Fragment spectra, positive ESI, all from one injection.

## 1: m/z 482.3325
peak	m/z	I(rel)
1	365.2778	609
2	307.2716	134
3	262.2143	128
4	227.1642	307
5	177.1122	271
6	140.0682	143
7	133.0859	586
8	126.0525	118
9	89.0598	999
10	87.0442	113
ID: Candidate ion formulas, none certain: C23H48NO9+ (83% of fragment height). Top candidate: [M+NH4]+ of C23H44O9. Under C23H48NO9+: fragments: 227.1642 C13H23O3+, 177.1122 C8H17O4+, 133.0859 C6H13O3+, 89.0598 C4H9O2+, 87.0442 C4H7O2+. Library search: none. Eluted at 8.6 min.

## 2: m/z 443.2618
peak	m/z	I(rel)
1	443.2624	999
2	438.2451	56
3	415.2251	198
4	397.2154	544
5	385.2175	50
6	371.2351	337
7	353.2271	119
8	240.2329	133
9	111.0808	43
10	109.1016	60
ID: Fragments with one fitting formula: 111.0808 C7H11O+, 109.1016 C8H13+. No formula scored well. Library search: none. Eluted at 8.6 min.

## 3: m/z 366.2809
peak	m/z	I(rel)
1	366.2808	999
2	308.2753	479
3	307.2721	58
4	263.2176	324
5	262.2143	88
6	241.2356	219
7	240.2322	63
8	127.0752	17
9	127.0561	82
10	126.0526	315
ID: Ion formula probably C19H38N2NaO3+. The selected precursor is its M+1 isotope peak. Eluted at 8.6 min.

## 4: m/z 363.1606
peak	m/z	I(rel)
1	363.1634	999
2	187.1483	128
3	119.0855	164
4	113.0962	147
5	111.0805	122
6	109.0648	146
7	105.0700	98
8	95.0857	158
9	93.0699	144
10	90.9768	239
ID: Fragments with one fitting formula: 119.0855 C9H11+, 113.0962 C7H13O+, 111.0805 C7H11O+, 109.0648 C7H9O+, 105.0700 C8H9+, 95.0857 C7H11+, 93.0699 C7H9+. No formula scored well. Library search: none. Eluted at 8.6 min.

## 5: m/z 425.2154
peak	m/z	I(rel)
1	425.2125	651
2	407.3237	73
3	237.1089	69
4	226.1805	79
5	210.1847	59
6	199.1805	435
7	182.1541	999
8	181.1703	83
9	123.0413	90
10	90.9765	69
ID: Ion formula probably C20H34NaO8+. The call may need more than this one scan. Some main peaks are unassigned, so the spectrum may be mixed. Eluted at 8.6 min.

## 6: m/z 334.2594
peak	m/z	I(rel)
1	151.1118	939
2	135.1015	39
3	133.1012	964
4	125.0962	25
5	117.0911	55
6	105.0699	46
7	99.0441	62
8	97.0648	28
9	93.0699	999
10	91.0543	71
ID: Ion C17H36NO5+, likely [M+NH4]+ of C17H32O5; structure open. Eluted at 8.7 min.
Peaks: 91.0543: C7H7+; 93.0699: C7H9+; 99.0441: C5H7O2+; 105.0699: C8H9+; 117.0911: C6H13O2+; 133.1012: C10H13+; 151.1118: C10H15O+

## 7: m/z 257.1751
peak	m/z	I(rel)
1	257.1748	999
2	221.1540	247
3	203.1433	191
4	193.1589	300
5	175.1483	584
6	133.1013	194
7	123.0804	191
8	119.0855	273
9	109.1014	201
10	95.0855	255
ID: Tentatively the lipid FA 14:2;O2 (C14H24O4, [M+H]+). Eluted at 8.7 min.
Peaks: 95.0855: C7H11+; 109.1014: C8H13+; 119.0855: C9H11+; 123.0804: C8H11O+; 133.1013: C10H13+; 175.1483: C13H19+; 193.1589: C13H21O+; 203.1433: C14H19O+; 221.1540: C14H21O2+; 257.1748: precursor

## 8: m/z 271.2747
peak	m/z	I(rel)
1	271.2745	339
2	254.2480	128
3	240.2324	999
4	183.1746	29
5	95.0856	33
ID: Tentatively N-[3-(methylamino)propyl]dodecanamide, CCCCCCCCCCCC(=O)NCCCNC or a related isomer (C16H34N2O, [M+H]+). Eluted at 8.7 min.
Peaks: 240.2324: C15H30NO+; 254.2480: C16H32NO+; 271.2745: precursor
Possible structures for C16H34N2O [M+H]+ (probability): N-[3-(methylamino)propyl]dodecanamide, CCCCCCCCCCCC(=O)NCCCNC 0.67; none of these 0.33

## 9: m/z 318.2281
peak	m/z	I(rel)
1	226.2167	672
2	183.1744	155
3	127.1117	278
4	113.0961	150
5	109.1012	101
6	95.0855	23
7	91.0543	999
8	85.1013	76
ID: Ion formula probably C16H32NO5+. The call may need more than this one scan. Eluted at 8.7 min.
Peaks: 85.1013: C6H13+; 91.0543: C7H7+; 109.1012: C8H13+; 113.0961: C7H13O+; 127.1117: C8H15O+; 183.1744: C12H23O+; 226.2167: C14H28NO+

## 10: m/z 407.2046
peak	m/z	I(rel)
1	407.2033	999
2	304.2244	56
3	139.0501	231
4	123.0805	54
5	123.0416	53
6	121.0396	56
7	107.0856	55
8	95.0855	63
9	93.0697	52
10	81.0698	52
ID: Fragments with one fitting formula: 139.0501 C6H7N2O2+, 123.0805 C8H11O+, 107.0856 C8H11+, 95.0855 C7H11+, 93.0697 C7H9+, 81.0698 C6H9+. No formula scored well. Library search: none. Eluted at 8.7 min.

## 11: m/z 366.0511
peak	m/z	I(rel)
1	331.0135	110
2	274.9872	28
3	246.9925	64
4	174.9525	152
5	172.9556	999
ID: Ion formula probably C14H18Cl2NO6+. Eluted at 8.7 min.
Peaks: 172.9556: C7H3Cl2O+; 246.9925: C10H9Cl2O3+; 331.0135: C14H13Cl2O5+

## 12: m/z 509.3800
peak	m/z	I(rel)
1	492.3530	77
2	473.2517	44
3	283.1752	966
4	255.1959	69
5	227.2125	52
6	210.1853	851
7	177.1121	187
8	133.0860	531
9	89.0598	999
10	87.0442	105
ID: Candidate ion formulas, none certain: C25H53N2O8+ (87% of fragment height). Top candidate: [M+NH4]+ of C25H49NO8. Under C25H53N2O8+: assigned ions: 492.3530 C25H50NO8+, 283.1752 C12H27O7+, 255.1959 C15H27O3+, 227.2125 C13H27N2O+, 210.1853 C13H24NO+, 177.1121 C8H17O4+, 133.0860 C6H13O3+, 89.0598 C4H9O2+, 87.0442 C4H7O2+. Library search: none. Eluted at 8.7 min.

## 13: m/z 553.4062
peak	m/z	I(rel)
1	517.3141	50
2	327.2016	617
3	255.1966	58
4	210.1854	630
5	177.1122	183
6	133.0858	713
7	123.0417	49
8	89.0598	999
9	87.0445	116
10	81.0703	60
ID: Fragments with one fitting formula: 133.0858 C6H13O3+, 89.0598 C4H9O2+, 87.0445 C4H7O2+, 81.0703 C6H9+. Candidate ion formulas, none certain: C27H57N2O9+ (75% of fragment height). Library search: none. Eluted at 8.8 min.

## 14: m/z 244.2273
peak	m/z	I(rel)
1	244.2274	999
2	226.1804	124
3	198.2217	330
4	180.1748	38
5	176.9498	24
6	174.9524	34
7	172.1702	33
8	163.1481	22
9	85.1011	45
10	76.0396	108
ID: Ion formula probably C14H30NO2+. The call may need more than this one scan. Eluted at 8.8 min.
Peaks: 76.0396: C2H6NO2+; 85.1011: C6H13+; 163.1481: C12H19+; 172.1702: C10H22NO+; 180.1748: C12H22N+; 198.2217: C13H28N+; 244.2274: precursor

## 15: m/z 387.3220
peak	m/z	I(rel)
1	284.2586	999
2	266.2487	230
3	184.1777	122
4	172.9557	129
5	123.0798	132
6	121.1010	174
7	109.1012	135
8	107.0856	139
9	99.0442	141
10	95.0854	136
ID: Ion formula probably C21H43N2O4+. Eluted at 8.9 min.
Peaks: 95.0854: C7H11+; 99.0442: C5H7O2+; 107.0856: C8H11+; 109.1012: C8H13+; 121.1010: C9H13+; 123.0798: C8H11O+; 266.2487: C17H32NO+; 284.2586: C17H34NO2+

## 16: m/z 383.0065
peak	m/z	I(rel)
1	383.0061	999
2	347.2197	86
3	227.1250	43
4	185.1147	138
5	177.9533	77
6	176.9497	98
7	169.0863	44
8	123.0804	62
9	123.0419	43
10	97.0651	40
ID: Fragments with one fitting formula: 169.0863 C9H13O3+, 123.0804 C8H11O+, 97.0651 C6H9O+. No formula scored well. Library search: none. Eluted at 8.9 min.

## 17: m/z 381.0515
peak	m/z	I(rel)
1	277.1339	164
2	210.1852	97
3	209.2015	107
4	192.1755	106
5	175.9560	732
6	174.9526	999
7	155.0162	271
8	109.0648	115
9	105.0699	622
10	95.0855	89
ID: Fragments with one fitting formula: 109.0648 C7H9O+, 105.0699 C8H9+, 95.0855 C7H11+. No formula scored well. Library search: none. Eluted at 8.9 min.

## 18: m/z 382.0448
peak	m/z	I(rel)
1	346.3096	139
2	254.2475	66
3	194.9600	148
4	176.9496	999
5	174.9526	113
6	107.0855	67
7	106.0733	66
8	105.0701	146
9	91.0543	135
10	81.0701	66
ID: Fragments with one fitting formula: 107.0855 C8H11+, 105.0701 C8H9+, 91.0543 C7H7+, 81.0701 C6H9+. No formula scored well. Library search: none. Eluted at 8.9 min.

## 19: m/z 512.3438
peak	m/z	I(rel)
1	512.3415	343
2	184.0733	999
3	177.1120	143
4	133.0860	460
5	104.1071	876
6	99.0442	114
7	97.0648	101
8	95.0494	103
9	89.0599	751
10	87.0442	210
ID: Fragments with one fitting formula: 133.0860 C6H13O3+, 104.1071 C5H14NO+, 99.0442 C5H7O2+, 97.0648 C6H9O+, 95.0494 C6H7O+, 89.0599 C4H9O2+, 87.0442 C4H7O2+. No formula scored well. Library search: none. Eluted at 8.9 min.

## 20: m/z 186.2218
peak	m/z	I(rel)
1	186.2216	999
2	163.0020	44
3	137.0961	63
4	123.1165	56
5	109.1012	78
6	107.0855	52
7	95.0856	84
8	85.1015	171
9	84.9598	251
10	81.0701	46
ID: Ion formula probably C12H28N+. Eluted at 8.9 min.

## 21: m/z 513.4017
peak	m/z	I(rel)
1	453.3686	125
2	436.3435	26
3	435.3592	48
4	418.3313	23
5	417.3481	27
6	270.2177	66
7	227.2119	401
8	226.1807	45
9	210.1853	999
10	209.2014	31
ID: Ion formula probably C27H53N4O5+. Eluted at 9.0 min.
Peaks: 210.1853: C13H24NO+; 226.1807: C13H24NO2+; 227.2119: C13H27N2O+; 270.2177: C14H28N3O2+; 435.3592: C26H47N2O3+; 453.3686: C26H49N2O4+

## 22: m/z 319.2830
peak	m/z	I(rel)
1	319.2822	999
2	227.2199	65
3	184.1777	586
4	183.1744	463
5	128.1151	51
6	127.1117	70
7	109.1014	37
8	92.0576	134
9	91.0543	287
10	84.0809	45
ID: Ion C21H36NO+, likely [M]+ of C21H36NO; structure open. Class: Benzene and substituted derivatives. The selected precursor is its M+1 isotope peak. Eluted at 9.0 min.

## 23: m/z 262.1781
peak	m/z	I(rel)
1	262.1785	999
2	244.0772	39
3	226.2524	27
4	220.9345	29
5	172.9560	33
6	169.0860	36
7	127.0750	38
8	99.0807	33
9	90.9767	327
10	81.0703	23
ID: Fragments with one fitting formula: 99.0807 C6H11O+, 81.0703 C6H9+. No formula scored well. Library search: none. Eluted at 9.0 min.

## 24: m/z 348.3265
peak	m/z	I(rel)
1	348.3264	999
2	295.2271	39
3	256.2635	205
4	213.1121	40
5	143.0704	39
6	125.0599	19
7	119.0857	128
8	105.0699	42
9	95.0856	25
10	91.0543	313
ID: Ion C23H42NO+, likely [M]+ of C23H42NO; structure open. Eluted at 9.0 min.
Peaks: 91.0543: C7H7+; 95.0856: C7H11+; 105.0699: C8H9+; 119.0857: C9H11+; 256.2635: C16H34NO+; 348.3264: precursor

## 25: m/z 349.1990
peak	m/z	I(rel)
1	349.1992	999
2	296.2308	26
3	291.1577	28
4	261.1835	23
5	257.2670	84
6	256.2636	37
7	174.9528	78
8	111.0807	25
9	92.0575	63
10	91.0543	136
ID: Ion formula probably C18H30NaO5+. Eluted at 9.1 min.
Peaks: 91.0543: C7H7+; 111.0807: C7H11O+; 261.1835: C15H26NaO2+; 291.1577: C15H24NaO4+; 349.1992: precursor

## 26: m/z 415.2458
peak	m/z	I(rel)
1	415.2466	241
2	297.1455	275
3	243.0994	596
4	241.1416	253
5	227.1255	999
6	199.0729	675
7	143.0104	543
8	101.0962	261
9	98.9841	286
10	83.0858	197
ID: [M+H]+ of C18H39O8P; best candidate, uncertain: bis(2-butoxyethyl) 2-(3-hydroxybutoxy)ethyl phosphate, CCCCOCCOP(=O)(OCCOCCCC)OCCOCCC(C)O. Class: Organic phosphoric acids and derivatives. Eluted at 9.1 min.
Peaks: 83.0858: C6H11+; 98.9841: H4O4P+; 101.0962: C6H13O+; 143.0104: C2H8O5P+; 199.0729: C6H16O5P+; 243.0994: C8H20O6P+; 297.1455: C12H26O6P+; 415.2466: precursor
Possible structures for C18H39O8P [M+H]+ (probability): bis(2-butoxyethyl) 2-(3-hydroxybutoxy)ethyl phosphate, CCCCOCCOP(=O)(OCCOCCCC)OCCOCCC(C)O 0.55; bis(2-butoxyethyl) 2-(4-hydroxybutoxy)ethyl phosphate, CCCCOCCOP(=O)(OCCOCCCC)OCCOCCCCO 0.10; bis(2-butoxyethyl) 2-(1-hydroxybutoxy)ethyl phosphate, CCCCOCCOP(=O)(OCCOCCCC)OCCOC(O)CCC 0.05; bis(2-butoxyethyl) 2-(2-hydroxybutoxy)ethyl phosphate, CCCCOCCOP(=O)(OCCOCCCC)OCCOCC(O)CC (in silico) 0.04; none of these 0.26

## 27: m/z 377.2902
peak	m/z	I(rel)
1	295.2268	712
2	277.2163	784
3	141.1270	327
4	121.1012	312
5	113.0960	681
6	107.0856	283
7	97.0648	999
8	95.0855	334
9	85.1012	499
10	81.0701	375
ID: Ion formula probably C20H41O6+. Eluted at 9.1 min.
Peaks: 81.0701: C6H9+; 85.1012: C6H13+; 95.0855: C7H11+; 97.0648: C6H9O+; 107.0856: C8H11+; 113.0960: C7H13O+; 121.1012: C9H13+; 141.1270: C9H17O+; 277.2163: C18H29O2+; 295.2268: C18H31O3+
Possible structures for C20H40O6 [M+H]+ (probability): 11,13-dihydroxy-10,14-dimethoxyoctadecanoic acid, CCCCC(OC)C(O)CC(O)C(CCCCCCCCC(=O)O)OC 0.08; 3,8,12,13-tetrahydroxy-10,14-dimethyloctadecanoic acid, CCCCC(C)C(O)C(O)CC(C)CC(O)CCCCC(O)CC(=O)O 0.03; none of these 0.89

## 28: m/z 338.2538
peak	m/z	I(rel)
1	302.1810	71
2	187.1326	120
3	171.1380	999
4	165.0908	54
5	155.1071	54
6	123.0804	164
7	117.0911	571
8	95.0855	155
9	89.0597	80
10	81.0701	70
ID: Ion formula probably C16H36NO6+. Eluted at 9.2 min.
Peaks: 81.0701: C6H9+; 89.0597: C4H9O2+; 95.0855: C7H11+; 117.0911: C6H13O2+; 123.0804: C8H11O+; 155.1071: C9H15O2+; 165.0908: C10H13O2+; 171.1380: C10H19O2+

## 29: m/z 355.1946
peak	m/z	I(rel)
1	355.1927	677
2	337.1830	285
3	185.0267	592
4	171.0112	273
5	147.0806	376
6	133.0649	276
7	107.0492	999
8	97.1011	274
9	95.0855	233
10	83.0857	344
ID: Ion formula probably C19H31O4S+. Eluted at 9.2 min.
Peaks: 83.0857: C6H11+; 95.0855: C7H11+; 97.1011: C7H13+; 107.0492: C7H7O+; 133.0649: C9H9O+; 147.0806: C10H11O+; 171.0112: C7H7O3S+; 185.0267: C8H9O3S+; 337.1830: C19H29O3S+; 355.1927: precursor

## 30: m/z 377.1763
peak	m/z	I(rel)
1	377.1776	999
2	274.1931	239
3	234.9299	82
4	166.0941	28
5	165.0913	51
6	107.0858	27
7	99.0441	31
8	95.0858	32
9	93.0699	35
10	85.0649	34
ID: Ion formula probably C19H30NaO4S+. Another ion of the same compound would help confirm this. Eluted at 9.2 min.
Peaks: 85.0649: C5H9O+; 93.0699: C7H9+; 95.0858: C7H11+; 99.0441: C5H7O2+; 107.0858: C8H11+; 165.0913: C10H13O2+; 274.1931: C18H26O2+•; 377.1776: precursor

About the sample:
Acquired on: Q Exactive
Study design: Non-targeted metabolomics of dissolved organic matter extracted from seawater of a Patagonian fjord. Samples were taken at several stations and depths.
Run type: blank
Title: DOM - Patagonia Fjord
Tags: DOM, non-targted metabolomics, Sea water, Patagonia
